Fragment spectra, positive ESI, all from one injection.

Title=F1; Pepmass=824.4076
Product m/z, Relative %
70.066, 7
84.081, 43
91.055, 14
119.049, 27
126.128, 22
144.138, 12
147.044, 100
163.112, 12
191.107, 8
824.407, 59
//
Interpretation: Ion formula probably C41H62NO16+. Collision energy 27.5.
Annotated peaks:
824.407: C41H62NO16+ (precursor)
191.107: C12H15O2+
163.112: C11H15O+
147.044: C9H7O2+
144.138: C8H18NO+
126.128: C8H16N+
119.049: C8H7O+
91.055: C7H7+
84.081: C5H10N+
70.066: C4H8N+

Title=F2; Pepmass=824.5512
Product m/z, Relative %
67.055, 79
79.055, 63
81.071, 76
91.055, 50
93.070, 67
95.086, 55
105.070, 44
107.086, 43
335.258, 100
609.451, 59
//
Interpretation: Fragments with one fitting formula: 107.086 C8H11+, 105.070 C8H9+, 95.086 C7H11+, 93.070 C7H9+, 91.055 C7H7+, 81.071 C6H9+, 79.055 C6H7+. Commonly read as 91.055 (benzyl or tropylium), though other structures fit. Collision energy 27.5.

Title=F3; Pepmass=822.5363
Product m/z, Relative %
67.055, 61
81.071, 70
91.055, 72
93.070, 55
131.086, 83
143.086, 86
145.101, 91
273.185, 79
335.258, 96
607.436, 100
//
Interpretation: Fragments with one fitting formula: 145.101 C11H13+, 143.086 C11H11+, 131.086 C10H11+, 93.070 C7H9+, 91.055 C7H7+, 81.071 C6H9+. Commonly read as 91.055 (benzyl or tropylium), though other structures fit. Collision energy 27.5.

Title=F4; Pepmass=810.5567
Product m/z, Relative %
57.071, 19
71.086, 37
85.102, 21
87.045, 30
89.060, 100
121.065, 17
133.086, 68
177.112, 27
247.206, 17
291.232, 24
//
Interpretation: [M+NH4]+ of C41H76O14; a weak lead is CCCCCCCCCc1ccc(OCCOCCOCCOCCOCCOCCOCCOCCOCCOCCOCCOCCOCCO)cc1 or something close to it. Collision energy 27.5.
Annotated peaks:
291.232: C19H31O2+
247.206: C17H27O+
177.112: C8H17O4+
133.086: C6H13O3+
121.065: C8H9O+
89.060: C4H9O2+
87.045: C4H7O2+
85.102: C6H13+
71.086: C5H11+
57.071: C4H9+
Chance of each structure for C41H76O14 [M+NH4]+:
CCCCCCCCCc1ccc(OCCOCCOCCOCCOCCOCCOCCOCCOCCOCCOCCOCCOCCO)cc1: 23%
CCCCCCC(C)(C)c1ccc(OCCOCCOCCOCCOCCOCCOCCOCCOCCOCCOCCOCCOCCO)cc1: 5%
CCC(C)CCC(CC)c1ccc(OCCOCCOCCOCCOCCOCCOCCOCCOCCOCCOCCOCCOCCO)cc1: 5%
CCCCCC(C)(CC)c1ccc(OCCOCCOCCOCCOCCOCCOCCOCCOCCOCCOCCOCCOCCO)cc1: 3%
not listed: 64%

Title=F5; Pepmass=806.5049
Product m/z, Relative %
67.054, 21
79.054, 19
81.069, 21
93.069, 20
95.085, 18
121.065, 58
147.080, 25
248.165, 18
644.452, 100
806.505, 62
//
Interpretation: Ion formula probably C44H72NO12+. Collision energy 27.5.
Annotated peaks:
806.505: C44H72NO12+ (precursor)
644.452: C35H64O10+•
248.165: C15H22NO2+
147.080: C10H11O+
121.065: C8H9O+
81.069: C6H9+
79.054: C6H7+
67.054: C5H7+

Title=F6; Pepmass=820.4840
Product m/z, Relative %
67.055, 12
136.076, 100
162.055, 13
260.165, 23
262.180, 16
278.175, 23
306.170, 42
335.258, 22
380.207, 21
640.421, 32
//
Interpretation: Neutral losses: C6H12O6 to 640.421. Fragments with one fitting formula: 136.076 C8H10NO+. Commonly read as 136.076 (tyrosine immonium), though other structures fit. Collision energy 27.5.

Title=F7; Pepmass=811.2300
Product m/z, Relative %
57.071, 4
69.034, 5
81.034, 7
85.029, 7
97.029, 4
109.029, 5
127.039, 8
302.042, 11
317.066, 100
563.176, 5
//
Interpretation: Ion formula probably C36H43O21+. Collision energy 27.5.
Annotated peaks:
317.066: C16H13O7+
302.042: C15H10O7+•
127.039: C6H7O3+
109.029: C6H5O2+
97.029: C5H5O2+
85.029: C4H5O2+
81.034: C5H5O+
69.034: C4H5O+
57.071: C4H9+

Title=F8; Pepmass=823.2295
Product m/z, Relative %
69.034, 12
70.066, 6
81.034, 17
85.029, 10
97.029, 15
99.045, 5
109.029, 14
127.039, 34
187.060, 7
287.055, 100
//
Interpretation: Ion formula probably C37H43O21+. Collision energy 27.5.
Annotated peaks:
287.055: C15H11O6+
187.060: C8H11O5+
127.039: C6H7O3+
109.029: C6H5O2+
99.045: C5H7O2+
97.029: C5H5O2+
85.029: C4H5O2+
81.034: C5H5O+
69.034: C4H5O+

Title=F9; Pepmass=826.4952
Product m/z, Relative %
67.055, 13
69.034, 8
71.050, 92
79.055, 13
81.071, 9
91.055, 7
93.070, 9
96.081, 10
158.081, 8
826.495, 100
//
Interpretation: Fragments with one fitting formula: 158.081 C7H12NO3+, 96.081 C6H10N+, 93.070 C7H9+, 91.055 C7H7+, 81.071 C6H9+, 79.055 C6H7+. Collision energy 27.5.

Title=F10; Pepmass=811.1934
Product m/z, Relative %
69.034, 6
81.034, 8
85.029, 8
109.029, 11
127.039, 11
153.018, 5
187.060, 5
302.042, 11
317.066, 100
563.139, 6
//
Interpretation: Ion C35H39O22+, likely [M+H]+ of C35H38O22; structure open. Class: Flavonoids. Collision energy 27.5.
Annotated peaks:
317.066: C16H13O7+
302.042: C15H10O7+•
187.060: C8H11O5+
153.018: C7H5O4+
127.039: C6H7O3+
109.029: C6H5O2+
85.029: C4H5O2+
81.034: C5H5O+
69.034: C4H5O+

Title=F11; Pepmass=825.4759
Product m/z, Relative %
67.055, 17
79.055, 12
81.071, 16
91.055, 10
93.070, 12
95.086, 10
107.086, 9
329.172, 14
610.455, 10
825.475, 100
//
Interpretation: Fragments with one fitting formula: 107.086 C8H11+, 95.086 C7H11+, 93.070 C7H9+, 91.055 C7H7+, 81.071 C6H9+, 79.055 C6H7+. Commonly read as 91.055 (benzyl or tropylium), though other structures fit. Collision energy 27.5.

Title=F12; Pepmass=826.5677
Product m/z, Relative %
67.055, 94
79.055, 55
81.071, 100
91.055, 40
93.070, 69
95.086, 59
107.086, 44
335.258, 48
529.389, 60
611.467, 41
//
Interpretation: Fragments with one fitting formula: 107.086 C8H11+, 95.086 C7H11+, 93.070 C7H9+, 91.055 C7H7+, 81.071 C6H9+, 79.055 C6H7+. Commonly read as 91.055 (benzyl or tropylium), though other structures fit. Collision energy 27.5.

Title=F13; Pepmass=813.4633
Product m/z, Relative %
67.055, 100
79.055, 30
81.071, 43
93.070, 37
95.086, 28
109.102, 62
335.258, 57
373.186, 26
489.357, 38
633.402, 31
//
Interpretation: Neutral losses: C6H12O6 to 633.402, C12H20O10 to 489.357. Fragments with one fitting formula: 109.102 C8H13+, 95.086 C7H11+, 93.070 C7H9+, 81.071 C6H9+, 79.055 C6H7+. Collision energy 27.5.

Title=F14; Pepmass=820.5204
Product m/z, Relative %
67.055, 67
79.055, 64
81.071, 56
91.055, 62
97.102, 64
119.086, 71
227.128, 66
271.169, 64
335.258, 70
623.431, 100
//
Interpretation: Fragments with one fitting formula: 119.086 C9H11+, 97.102 C7H13+, 91.055 C7H7+, 81.071 C6H9+, 79.055 C6H7+. Commonly read as 91.055 (benzyl or tropylium), though other structures fit. Collision energy 27.5.

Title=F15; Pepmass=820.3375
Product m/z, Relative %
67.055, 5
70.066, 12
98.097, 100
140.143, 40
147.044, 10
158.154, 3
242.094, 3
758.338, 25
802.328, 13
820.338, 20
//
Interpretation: Neutral losses: H2O to 802.328. Fragments with one fitting formula: 140.143 C9H18N+, 98.097 C6H12N+. Collision energy 27.5.

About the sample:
Organism listed for the study: Sedum alfredii
MS platform: Q Exactive
Title: Reference metabolome of Sedum alfredii, several tissues, redundant spectra removed
